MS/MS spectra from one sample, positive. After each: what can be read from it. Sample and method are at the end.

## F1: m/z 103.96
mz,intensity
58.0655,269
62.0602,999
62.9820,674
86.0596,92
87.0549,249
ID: No confident match or formula. Elutes at 13.8 min.

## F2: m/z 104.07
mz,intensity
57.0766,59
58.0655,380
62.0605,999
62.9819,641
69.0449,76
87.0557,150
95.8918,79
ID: Fragments with one fitting formula: 62.0605 C2H8NO+, 58.0655 C3H8N+. Elutes at 13.8 min.

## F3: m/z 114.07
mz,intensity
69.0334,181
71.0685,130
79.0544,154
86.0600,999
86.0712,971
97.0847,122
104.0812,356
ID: No annotation. Elutes at 13.8 min.

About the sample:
Source: Homo sapiens
Acquired on: Q Exactive
Smoking: ExSmoker
Clinical group: resistant hypertension patients
Material: urine
Extract: chloroform/methanol/water (1:3:1)
Method: pHILIC, Q Exactive, positive mode MS/MS
Title: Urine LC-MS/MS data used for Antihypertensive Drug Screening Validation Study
